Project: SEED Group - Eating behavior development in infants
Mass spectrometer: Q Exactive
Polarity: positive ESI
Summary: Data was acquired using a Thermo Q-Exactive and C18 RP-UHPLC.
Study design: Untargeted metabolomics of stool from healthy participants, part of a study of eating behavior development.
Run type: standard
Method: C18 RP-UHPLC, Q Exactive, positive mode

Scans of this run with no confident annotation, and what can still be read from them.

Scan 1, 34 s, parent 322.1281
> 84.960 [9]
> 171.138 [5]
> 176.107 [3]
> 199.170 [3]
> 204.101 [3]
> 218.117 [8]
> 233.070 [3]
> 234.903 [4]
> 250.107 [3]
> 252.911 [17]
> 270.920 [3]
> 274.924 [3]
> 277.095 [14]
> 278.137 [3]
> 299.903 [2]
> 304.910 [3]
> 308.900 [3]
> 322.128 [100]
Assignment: Fragments with one fitting formula: 171.138 C10H19O2+. Formula: undetermined. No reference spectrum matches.

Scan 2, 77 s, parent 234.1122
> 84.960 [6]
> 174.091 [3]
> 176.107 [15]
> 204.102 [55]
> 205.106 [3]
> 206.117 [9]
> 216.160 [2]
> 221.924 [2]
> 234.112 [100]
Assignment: Mass differences fit CO to 206.117, CH2O to 204.102. Likely formula C13H15NO3 ([M+H]+, ion C13H16NO3+). Confidence 0.75.

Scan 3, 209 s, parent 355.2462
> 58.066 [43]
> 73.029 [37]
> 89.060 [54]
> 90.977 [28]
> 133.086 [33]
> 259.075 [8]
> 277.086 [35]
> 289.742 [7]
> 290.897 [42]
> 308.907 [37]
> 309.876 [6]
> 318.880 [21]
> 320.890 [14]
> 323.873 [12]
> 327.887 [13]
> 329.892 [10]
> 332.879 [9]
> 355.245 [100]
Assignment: Fragments with one fitting formula: 133.086 C6H13O3+, 89.060 C4H9O2+, 73.029 C3H5O2+, 58.066 C3H8N+. Commonly read as 133.086 (polyethylene glycol unit), 89.060 (polyethylene glycol unit), though other structures fit. Formula: undetermined. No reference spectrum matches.

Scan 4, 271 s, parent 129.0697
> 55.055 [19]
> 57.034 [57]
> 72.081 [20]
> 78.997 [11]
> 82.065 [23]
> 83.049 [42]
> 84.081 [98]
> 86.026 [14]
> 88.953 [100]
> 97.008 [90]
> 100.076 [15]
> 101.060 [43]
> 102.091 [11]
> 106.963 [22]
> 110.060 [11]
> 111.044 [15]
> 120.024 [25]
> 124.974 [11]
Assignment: Fragments with one fitting formula: 55.055 C4H7+. Formula: undetermined. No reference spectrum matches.

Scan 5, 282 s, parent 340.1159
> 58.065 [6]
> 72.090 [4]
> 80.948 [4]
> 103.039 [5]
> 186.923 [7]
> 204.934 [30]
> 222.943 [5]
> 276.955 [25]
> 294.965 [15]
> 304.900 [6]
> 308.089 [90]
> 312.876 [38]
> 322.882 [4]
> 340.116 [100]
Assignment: Fragments with one fitting formula: 103.039 C4H7O3+, 58.065 C3H8N+. Formula: undetermined. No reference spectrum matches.

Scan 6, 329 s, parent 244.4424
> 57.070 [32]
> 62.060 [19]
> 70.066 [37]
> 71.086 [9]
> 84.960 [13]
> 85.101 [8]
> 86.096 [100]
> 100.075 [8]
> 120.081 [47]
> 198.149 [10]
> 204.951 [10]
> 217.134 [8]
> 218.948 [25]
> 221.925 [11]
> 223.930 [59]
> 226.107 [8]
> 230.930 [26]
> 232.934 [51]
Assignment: Formula: undetermined. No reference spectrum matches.

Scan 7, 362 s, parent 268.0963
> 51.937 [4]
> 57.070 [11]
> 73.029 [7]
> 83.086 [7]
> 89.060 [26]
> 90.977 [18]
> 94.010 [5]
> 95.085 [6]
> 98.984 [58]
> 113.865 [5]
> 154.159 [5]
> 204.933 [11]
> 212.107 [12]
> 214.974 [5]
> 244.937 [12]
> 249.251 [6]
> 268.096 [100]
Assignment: Best ion formula, uncertain: C16H14NO3+. This spectrum alone may not be enough to confirm it.

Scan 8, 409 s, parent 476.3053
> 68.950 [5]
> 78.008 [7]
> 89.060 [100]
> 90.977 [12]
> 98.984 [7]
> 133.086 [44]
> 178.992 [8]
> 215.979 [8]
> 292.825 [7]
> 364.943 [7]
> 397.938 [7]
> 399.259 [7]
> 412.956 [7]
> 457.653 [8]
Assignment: Likely decaethylene glycol, OCCOCCOCCOCCOCCOCCOCCOCCOCCOCCO (C20H42O11, [M+NH4]+). Confidence 0.81.
Chance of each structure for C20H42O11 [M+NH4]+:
- decaethylene glycol, OCCOCCOCCOCCOCCOCCOCCOCCOCCOCCO (81%)
- COC(COCCOCCOCCOCCOCCOCCOCCOCCO)OC (7%)
- other (12%)
